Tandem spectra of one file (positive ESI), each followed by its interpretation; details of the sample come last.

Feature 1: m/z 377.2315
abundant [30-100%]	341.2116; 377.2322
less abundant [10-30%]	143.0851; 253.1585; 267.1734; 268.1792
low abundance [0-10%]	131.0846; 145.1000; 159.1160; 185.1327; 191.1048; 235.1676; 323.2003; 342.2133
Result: Ion C22H33O5+, likely [M+H]+ of C22H32O5; structure open. Elutes at 228 s.
Annotated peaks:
  377.2322 = C22H33O5+ (precursor)
  323.2003 = C22H27O2+ loss of 3 H2O
  268.1792 = C19H24O+•
  267.1734 = C19H23O+
  235.1676 = C15H23O2+
  191.1048 = C12H15O2+
  159.1160 = C12H15+
  145.1000 = C11H13+
  143.0851 = C11H11+
  131.0846 = C10H11+
Possible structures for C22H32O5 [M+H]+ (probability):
  CC(C(=O)O)C1CCC2C3C(O)CC4=CC(=O)CCC4(C)C3CC(O)C12C 0.37
  CC1CC2C(C(O)CC3(C)C2CCC3(O)C(=O)CO)C2(C)CCC(=O)C=C12 0.11
  CC1C(=O)OC2CC3C4CC(=O)C5(O)CC(O)CCC5(C)C4CCC3(C)C21 0.10
  not listed 0.42

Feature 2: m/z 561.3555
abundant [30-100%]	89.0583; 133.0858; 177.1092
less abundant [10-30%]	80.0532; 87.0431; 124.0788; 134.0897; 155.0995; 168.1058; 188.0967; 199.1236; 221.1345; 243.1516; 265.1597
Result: Fragments with one fitting formula: 133.0858 C6H13O3+, 89.0583 C4H9O2+, 87.0431 C4H7O2+. Commonly read as 133.0858 (polyethylene glycol unit), 89.0583 (polyethylene glycol unit), though other structures fit. Elutes at 231 s.

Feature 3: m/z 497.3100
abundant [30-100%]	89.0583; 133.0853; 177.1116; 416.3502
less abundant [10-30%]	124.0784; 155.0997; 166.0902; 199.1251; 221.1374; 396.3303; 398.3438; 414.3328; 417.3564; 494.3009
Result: Ion formula probably C27H45O8+. This scan alone may not settle the call. Elutes at 226 s.

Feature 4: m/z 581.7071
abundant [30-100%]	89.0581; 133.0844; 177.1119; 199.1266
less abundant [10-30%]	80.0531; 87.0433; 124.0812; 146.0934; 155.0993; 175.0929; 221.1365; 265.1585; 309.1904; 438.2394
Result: Fragments with one fitting formula: 89.0581 C4H9O2+, 87.0433 C4H7O2+. Commonly read as 89.0581 (polyethylene glycol unit), though other structures fit. Elutes at 232 s.

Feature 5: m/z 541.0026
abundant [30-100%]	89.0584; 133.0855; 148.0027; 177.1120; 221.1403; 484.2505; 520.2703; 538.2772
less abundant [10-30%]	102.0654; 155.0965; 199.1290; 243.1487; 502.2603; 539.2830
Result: Fragments with one fitting formula: 133.0855 C6H13O3+, 89.0584 C4H9O2+. Commonly read as 133.0855 (polyethylene glycol unit), 89.0584 (polyethylene glycol unit), though other structures fit. Elutes at 229 s.

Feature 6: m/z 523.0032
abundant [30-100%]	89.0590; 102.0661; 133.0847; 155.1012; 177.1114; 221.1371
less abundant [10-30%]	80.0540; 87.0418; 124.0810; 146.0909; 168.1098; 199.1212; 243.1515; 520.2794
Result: Fragments with one fitting formula: 146.0909 C5H12N3O2+, 89.0590 C4H9O2+. Commonly read as 89.0590 (polyethylene glycol unit), though other structures fit. Elutes at 227 s.

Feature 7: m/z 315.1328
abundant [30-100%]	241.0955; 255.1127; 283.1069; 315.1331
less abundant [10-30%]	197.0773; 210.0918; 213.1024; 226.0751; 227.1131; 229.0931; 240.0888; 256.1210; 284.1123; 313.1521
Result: [M+H]+ of C17H18N2O4, probably DMCM, CCc1c(C(=O)OC)ncc2[nH]c3cc(OC)c(OC)cc3c12. Elutes at 229 s.
Annotated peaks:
  315.1331 = C17H19N2O4+ (precursor)
  283.1069 = C16H15N2O3+ loss of CH4O
  255.1127 = C15H15N2O2+ loss of C2H4O2
  241.0955 = C14H13N2O2+ loss of C3H6O2
  240.0888 = C14H12N2O2+•
Possible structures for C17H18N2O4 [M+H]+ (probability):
  DMCM, CCc1c(C(=O)OC)ncc2[nH]c3cc(OC)c(OC)cc3c12 0.78
  COC(=O)C=C1c2[nH]c3cc(OC)ccc3c2CCN1C(C)=O 0.05
  COC(=O)C12CCC(=O)N1CCc1c2[nH]c2cc(OC)ccc12 0.04
  not listed 0.13

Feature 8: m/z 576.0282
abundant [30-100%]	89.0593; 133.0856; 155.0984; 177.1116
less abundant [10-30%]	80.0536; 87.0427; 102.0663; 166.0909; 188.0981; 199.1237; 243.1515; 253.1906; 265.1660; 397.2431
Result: Fragments with one fitting formula: 133.0856 C6H13O3+, 89.0593 C4H9O2+, 87.0427 C4H7O2+. Commonly read as 133.0856 (polyethylene glycol unit), 89.0593 (polyethylene glycol unit), though other structures fit. Elutes at 232 s.

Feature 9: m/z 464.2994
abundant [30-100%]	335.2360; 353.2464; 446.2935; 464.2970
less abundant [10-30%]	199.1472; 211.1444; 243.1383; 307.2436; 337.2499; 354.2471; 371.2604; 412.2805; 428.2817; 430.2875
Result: Ion C26H42NO6+, likely [M+H]+ of C26H41NO6; structure open. Elutes at 236 s.

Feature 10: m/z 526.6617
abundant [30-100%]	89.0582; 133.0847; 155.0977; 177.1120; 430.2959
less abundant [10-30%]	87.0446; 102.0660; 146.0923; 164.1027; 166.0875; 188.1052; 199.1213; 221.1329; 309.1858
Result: Fragments with one fitting formula: 89.0582 C4H9O2+, 87.0446 C4H7O2+. Commonly read as 89.0582 (polyethylene glycol unit), though other structures fit. Elutes at 228 s.

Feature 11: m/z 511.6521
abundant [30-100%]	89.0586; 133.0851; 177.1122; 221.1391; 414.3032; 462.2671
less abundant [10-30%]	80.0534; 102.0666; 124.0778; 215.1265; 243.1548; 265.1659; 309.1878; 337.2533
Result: Fragments with one fitting formula: 89.0586 C4H9O2+. Commonly read as 89.0586 (polyethylene glycol unit), though other structures fit. Elutes at 227 s.

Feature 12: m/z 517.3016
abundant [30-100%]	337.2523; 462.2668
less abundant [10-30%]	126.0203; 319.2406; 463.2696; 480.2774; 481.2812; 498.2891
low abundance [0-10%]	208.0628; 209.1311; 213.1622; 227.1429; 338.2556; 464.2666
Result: Tentative formulas, best first: C25H46N2O7P+ (90% of fragment height); C32H41N2O4+ (84% of fragment height). Elutes at 229 s.

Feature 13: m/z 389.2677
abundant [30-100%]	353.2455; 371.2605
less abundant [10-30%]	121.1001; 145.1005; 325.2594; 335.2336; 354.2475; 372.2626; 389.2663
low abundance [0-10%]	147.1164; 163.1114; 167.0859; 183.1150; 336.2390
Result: Composition C24H37O4+; not identified further. Elutes at 233 s.

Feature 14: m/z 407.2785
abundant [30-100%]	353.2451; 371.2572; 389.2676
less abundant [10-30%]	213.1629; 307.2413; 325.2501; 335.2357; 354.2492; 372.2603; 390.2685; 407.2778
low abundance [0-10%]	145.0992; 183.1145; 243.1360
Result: Tentatively 3-alpha-7-beta-12-keto, CC(CCC(=O)O)C1CCC2C3C(O)CC4CC(O)CCC4(C)C3CC(=O)C12C (C24H38O5, [M+H]+). Likely class: Steroids and steroid derivatives. Elutes at 233 s.
Annotated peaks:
  407.2778 = C24H39O5+ (precursor)
  389.2676 = C24H37O4+ loss of H2O
  371.2572 = C24H35O3+ loss of 2 H2O
  353.2451 = C24H33O2+ loss of 3 H2O
  335.2357 = C24H31O+ loss of H8O4
  325.2501 = C23H33O+ loss of CH6O4
  307.2413 = C23H31+
  213.1629 = C16H21+
  183.1145 = C14H15+
  145.0992 = C11H13+
Possible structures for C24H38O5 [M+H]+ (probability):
  3-alpha-7-beta-12-keto, CC(CCC(=O)O)C1CCC2C3C(O)CC4CC(O)CCC4(C)C3CC(=O)C12C 0.56
  3alpha,12beta-Dihydroxy-11-oxo-5beta-cholan-24-oic Acid, CC(CCC(=O)O)C1CCC2C3CCC4CC(O)CCC4(C)C3C(=O)C(O)C12C 0.05
  CC(CCC(=O)O)C1CC(=O)C2C3CCC4CC(O)CCC4(C)C3CC(O)C12C 0.04
  not listed 0.35

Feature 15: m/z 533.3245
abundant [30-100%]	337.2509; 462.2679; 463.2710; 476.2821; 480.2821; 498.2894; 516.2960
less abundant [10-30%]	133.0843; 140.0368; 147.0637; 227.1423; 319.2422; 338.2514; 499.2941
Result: Composition C26H49N2O7S+; not identified further. Likely class: Steroids and steroid derivatives. Elutes at 232 s.
Annotated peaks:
  516.2960 = C26H46NO7S+ loss of NH3
  227.1423 = C16H19O+
  147.0637 = C6H11O4+
  140.0368 = C3H10NO3S+

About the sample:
Species: Homo sapiens
MS platform: maXis impact HD
Study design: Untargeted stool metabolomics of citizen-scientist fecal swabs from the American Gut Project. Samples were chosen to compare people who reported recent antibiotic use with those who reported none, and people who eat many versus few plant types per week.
Extract: 90% ethanol-water
Material: stool (fecal swab)
Method: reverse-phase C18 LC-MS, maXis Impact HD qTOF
Title: American Gut Phase 1 - Metabolomics
